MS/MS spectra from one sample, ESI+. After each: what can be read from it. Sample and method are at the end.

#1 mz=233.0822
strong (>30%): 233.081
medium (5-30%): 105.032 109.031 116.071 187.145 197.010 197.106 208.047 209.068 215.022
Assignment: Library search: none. No formula scored well. Mass differences fit HCl to 197.106. Low-mass fragments fit 116.071 C5H10NO2+. RT = 200 s

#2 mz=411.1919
strong (>30%): 177.053 [C10H9O3+] 235.143 [C13H19N2O2+] 411.191
medium (5-30%): 145.026 147.046 178.058 236.145 253.193 261.127 [C19H17O+] 265.157 [C19H21O+]
Assignment: [M+H]+ of C23H26N2O5; best candidate, uncertain: COc1cc(C=CC(=O)NCCCCNC(=O)C=Cc2ccc(O)cc2)ccc1O. Class: Cinnamic acids and derivatives. (p = 0.68). RT = 204 s.
Ranked candidates for C23H26N2O5 [M+H]+: 68% COc1cc(C=CC(=O)NCCCCNC(=O)C=Cc2ccc(O)cc2)ccc1O | 4% Coumaroyl feruloylputrescine, COc1cc(C=CC(=O)N(CCCCN)C(=O)C=Cc2ccc(O)cc2)ccc1O | 28% not listed

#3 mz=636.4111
strong (>30%): 576.389 [C33H54NO7+ (loss of C2H4O2)] 636.413 [precursor]
medium (5-30%): 177.058 255.211 [C19H27+] 337.108 [C20H17O5+] 435.276 [C25H39O6+] 436.272 [C24H38NO6+] 555.054 577.380 619.392
Assignment: Ion formula probably C35H58NO9+. This scan alone may not settle the call. (p = 0.76). RT = 205 s

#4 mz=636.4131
strong (>30%): 576.393 [C33H54NO7+ (loss of C2H4O2)] 636.410
medium (5-30%): 255.211 [C19H27+] 337.107 [C20H17O5+] 391.099 435.268 577.394 602.018
weak (<5%): 576.343 618.380
Assignment: Ion formula probably C35H58NO9+. This scan alone may not settle the call. (p = 0.75). RT = 206 s

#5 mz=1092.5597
strong (>30%): 1032.536 [C50H82NO21+ (loss of C2H4O2)] 1033.532 1092.552 [precursor]
medium (5-30%): 163.063 273.216 289.091 [C12H17O8+] 375.903 420.467 463.178 1035.542 [C50H83O22+ (loss of C2H3NO)]
Assignment: Ion formula probably C52H86NO23+. (p = 0.81). RT = 206 s

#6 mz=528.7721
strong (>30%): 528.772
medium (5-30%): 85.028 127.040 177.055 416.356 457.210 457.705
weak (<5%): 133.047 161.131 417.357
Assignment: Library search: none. No formula scored well. Low-mass fragments fit 85.028 C4H5O2+. RT = 208 s

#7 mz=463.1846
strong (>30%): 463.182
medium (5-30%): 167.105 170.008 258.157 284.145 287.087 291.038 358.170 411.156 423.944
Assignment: Ion formula probably C24H28N2NaO6+. This scan alone may not settle the call. RT = 208 s

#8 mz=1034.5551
strong (>30%): 1034.554 [precursor]
medium (5-30%): 255.212 [C19H27+] 1016.553
weak (<5%): 114.090 [C6H12NO+] 133.052 161.130 173.130 398.343 [C27H44NO+] 578.401 1017.547
Assignment: The ion is C50H84NO21+. Class: Steroids and steroid derivatives. (p = 1.00). RT = 209 s

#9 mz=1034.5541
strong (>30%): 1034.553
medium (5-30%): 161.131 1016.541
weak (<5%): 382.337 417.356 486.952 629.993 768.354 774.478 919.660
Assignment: Ion formula probably C50H84NO21+. RT = 210 s

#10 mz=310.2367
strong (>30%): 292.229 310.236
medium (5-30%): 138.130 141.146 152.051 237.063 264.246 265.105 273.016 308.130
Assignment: Ion formula probably C18H32NO3+. This scan alone may not settle the call. RT = 210 s

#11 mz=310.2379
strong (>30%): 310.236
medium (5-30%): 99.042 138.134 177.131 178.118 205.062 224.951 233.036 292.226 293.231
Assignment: Ion formula probably C18H32NO3+. RT = 210 s

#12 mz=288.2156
strong (>30%): 85.029 [C4H5O2+] 229.142 [C12H21O4+ (loss of C3H9N)] 288.218 [precursor]
medium (5-30%): 105.055 [C4H9O3+] 149.060 [C9H9O2+] 189.005 237.084 237.136 241.035 271.167
Assignment: The ion is C15H30NO4+. Class: Fatty Acyls. This scan alone may not settle the call. (p = 0.97). RT = 215 s

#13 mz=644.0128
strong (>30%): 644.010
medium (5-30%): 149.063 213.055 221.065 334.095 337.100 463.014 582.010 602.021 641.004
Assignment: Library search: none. No formula scored well. RT = 226 s

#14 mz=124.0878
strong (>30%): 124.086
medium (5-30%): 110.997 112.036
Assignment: Ion formula probably C6H10N3+. This scan alone may not settle the call. RT = 227 s

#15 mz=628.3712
strong (>30%): 412.286 430.291 466.317 [C26H44NO6+] 625.025
medium (5-30%): 337.250 [C24H33O+] 431.300 [C23H43O7+] 432.305 448.306 [C26H42NO5+] 449.312 [C23H45O8+] 467.317 [C30H43O4+]
Assignment: C32H54NO11+; most likely C32H53NO11 as [M+H]+. No structure assigned. (p = 0.74). RT = 231 s.
Ranked candidates for C32H53NO11 [M+H]+: 11% CC(CCC(=O)NCC(=O)O)C1CCC2C3C(O)CC4CC(OC5OC(CO)C(O)C(O)C5O)CCC4(C)C3CC(O)C12C (in silico) | 89% not listed

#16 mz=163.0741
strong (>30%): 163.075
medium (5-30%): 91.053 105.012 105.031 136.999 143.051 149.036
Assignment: Ion formula probably C10H11O2+. This scan alone may not settle the call. RT = 242 s

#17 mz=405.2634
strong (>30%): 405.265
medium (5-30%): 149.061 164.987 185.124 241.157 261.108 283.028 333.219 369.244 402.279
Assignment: Ion formula probably C24H37O5+. RT = 243 s

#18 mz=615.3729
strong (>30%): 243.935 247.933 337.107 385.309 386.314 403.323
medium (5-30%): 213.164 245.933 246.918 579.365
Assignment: The ion is C32H55O11+. This scan alone may not settle the call. Much of the strong signal is not assigned to this ion. RT = 246 s

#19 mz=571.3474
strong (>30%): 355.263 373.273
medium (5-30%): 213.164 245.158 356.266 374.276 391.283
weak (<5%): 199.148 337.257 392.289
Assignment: The ion is C30H51O10+. Much of the strong signal is not assigned to this ion. RT = 247 s

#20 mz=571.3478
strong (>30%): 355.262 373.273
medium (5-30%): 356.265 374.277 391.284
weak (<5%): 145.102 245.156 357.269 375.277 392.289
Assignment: C30H51O10+; most likely C30H50O10 as [M+H]+. No structure assigned. Much of the strong signal is not assigned to this ion. RT = 247 s

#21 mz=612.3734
strong (>30%): 414.301 [C26H40NO3+] 432.312 [C26H42NO4+]
medium (5-30%): 201.153 337.102 339.265 415.299 [C30H39O+] 416.311 433.314 450.320 [C26H44NO5+] 451.327 [C23H47O8+]
Assignment: C32H54NO10+; most likely C32H53NO10 as [M+H]+. No structure assigned. (p = 0.79). RT = 250 s.
Ranked candidates for C32H53NO10 [M+H]+: 6% CC(CCC(=O)NCC(=O)O)C1CCC2C3C(O)CC4CC(OC5OC(CO)C(O)C(O)C5O)CCC4(C)C3CCC12C (in silico) | 5% CC(CCC(=O)NCC(=O)O)C1CCC2C3CCC4CC(OC5OC(CO)C(O)C(O)C5O)CCC4(C)C3CC(O)C12C | 89% not listed

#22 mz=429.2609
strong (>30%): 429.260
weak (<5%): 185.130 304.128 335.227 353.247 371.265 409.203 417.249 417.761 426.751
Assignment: Ion formula probably C24H38NaO5+. This scan alone may not settle the call. RT = 252 s

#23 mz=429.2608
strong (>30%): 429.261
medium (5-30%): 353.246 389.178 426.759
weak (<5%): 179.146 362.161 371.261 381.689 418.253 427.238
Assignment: Ion formula probably C24H38NaO5+. RT = 253 s

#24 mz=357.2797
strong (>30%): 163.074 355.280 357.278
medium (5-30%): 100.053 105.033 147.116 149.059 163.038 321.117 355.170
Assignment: Ion formula probably C24H37O2+. RT = 260 s

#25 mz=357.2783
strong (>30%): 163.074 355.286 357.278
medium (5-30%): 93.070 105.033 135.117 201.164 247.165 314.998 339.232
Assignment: Ion formula probably C24H37O2+. RT = 261 s

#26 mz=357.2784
strong (>30%): 163.076 [C10H11O2+] 355.281 357.280 [precursor]
medium (5-30%): 135.119 149.132 [C11H17+] 165.963 189.165 [C14H21+] 207.137 [C13H19O2+] 221.157 275.206
Assignment: C24H37O2+; most likely C24H36O2 as [M+H]+. No structure assigned. (p = 0.74). RT = 262 s

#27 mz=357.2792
strong (>30%): 163.075 [C10H11O2+] 357.277 [precursor]
medium (5-30%): 121.093 133.101 [C10H13+] 141.090 [C8H13O2+] 147.113 149.056 202.164 333.015 355.279
Assignment: Ion formula probably C24H37O2+. (p = 0.57). RT = 263 s

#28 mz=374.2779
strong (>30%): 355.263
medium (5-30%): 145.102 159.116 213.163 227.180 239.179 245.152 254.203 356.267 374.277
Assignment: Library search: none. Tentative formulas, best first: C22H36N3O2+ (83% of fragment height). Low-mass fragments fit 145.102 C11H13+. RT = 270 s

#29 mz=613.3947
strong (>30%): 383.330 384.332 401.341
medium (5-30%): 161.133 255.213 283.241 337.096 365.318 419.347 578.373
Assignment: The ion is C33H57O10+. RT = 273 s

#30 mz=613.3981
strong (>30%): 365.317 383.331 [C27H43O+] 384.334 401.342 [C27H45O2+]
medium (5-30%): 125.096 [C8H13O+] 127.113 [C8H15O+] 175.145 215.182 255.210 [C19H27+] 337.101
Assignment: Ion formula probably C33H57O10+. This scan alone may not settle the call. (p = 0.89). RT = 275 s.
Ranked candidates for C33H56O10 [M+H]+: 17% cholestane-3,7,12,25-tetrol-3-glucuronide, CC(CCCC(C)(C)O)C1CCC2C3C(O)CC4CC(OC5OC(C(=O)O)C(O)C(O)C5O)CCC4(C)C3CC(O)C12C | 83% not listed

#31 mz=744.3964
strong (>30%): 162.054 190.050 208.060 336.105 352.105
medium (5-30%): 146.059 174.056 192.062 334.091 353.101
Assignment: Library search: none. Tentative formulas, best first: C40H58NO12+ (86% of fragment height); C37H62NO12S+ (94% of fragment height). RT = 285 s

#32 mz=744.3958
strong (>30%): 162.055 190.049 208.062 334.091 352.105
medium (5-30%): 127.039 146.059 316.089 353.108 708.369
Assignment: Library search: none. Tentative formulas, best first: C40H58NO12+ (84% of fragment height). The first would be C40H57NO12 as [M+H]+. If C40H58NO12+: main product ions: 708.369 C40H54NO10+, 352.105 C16H18NO8+, 334.091 C16H16NO7+, 316.089 C9H18NO11+, 208.062 C10H10NO4+, 190.049 C10H8NO3+, 162.055 C9H8NO2+, 146.059 C9H8NO+, 127.039 C6H7O3+. RT = 286 s

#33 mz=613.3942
strong (>30%): 383.331 [C27H43O+] 384.335
medium (5-30%): 215.178 [C16H23+] 365.325 366.320 385.336 401.335 559.359 [C33H51O7+ (loss of 3 H2O)] 577.369 [C33H53O8+ (loss of 2 H2O)] 595.379
Assignment: [M+H]+ of C33H56O10; a weak lead is cholestane-3,7,12,25-tetrol-3-glucuronide, CC(CCCC(C)(C)O)C1CCC2C3C(O)CC4CC(OC5OC(C(=O)O)C(O)C(O)C5O)CCC4(C)C3CC(O)C12C or something close to it. Class: Steroids and steroid derivatives. (p = 0.51). RT = 288 s.
Ranked candidates for C33H56O10 [M+H]+: 20% cholestane-3,7,12,25-tetrol-3-glucuronide, CC(CCCC(C)(C)O)C1CCC2C3C(O)CC4CC(OC5OC(C(=O)O)C(O)C(O)C5O)CCC4(C)C3CC(O)C12C | 80% not listed

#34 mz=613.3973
strong (>30%): 365.324 383.329 [C27H43O+] 384.335
medium (5-30%): 127.111 [C8H15O+] 141.014 159.028 [C6H7O5+] 337.102 401.341 [C27H45O2+] 559.364 [C33H51O7+ (loss of 3 H2O)] 577.378 [C33H53O8+ (loss of 2 H2O)]
Assignment: [M+H]+ of C33H56O10; a weak lead is cholestane-3,7,12,25-tetrol-3-glucuronide, CC(CCCC(C)(C)O)C1CCC2C3C(O)CC4CC(OC5OC(C(=O)O)C(O)C(O)C5O)CCC4(C)C3CC(O)C12C or something close to it. (p = 0.51). RT = 288 s.
Ranked candidates for C33H56O10 [M+H]+: 19% cholestane-3,7,12,25-tetrol-3-glucuronide, CC(CCCC(C)(C)O)C1CCC2C3C(O)CC4CC(OC5OC(C(=O)O)C(O)C(O)C5O)CCC4(C)C3CC(O)C12C | 81% not listed

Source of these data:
Organism or sample type: Homo sapiens
Acquired on: impact
Preparation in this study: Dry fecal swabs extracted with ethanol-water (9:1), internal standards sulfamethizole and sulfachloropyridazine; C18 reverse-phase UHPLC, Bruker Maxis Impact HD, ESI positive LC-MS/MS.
Sample metadata: time: day 2; method: C18 reverse phase, ESI positive, Maxis Impact HD; clinical group: healthy; extract: ethanol-water (9:1); material: feces
Data set: Malawi Legume Study
Accession: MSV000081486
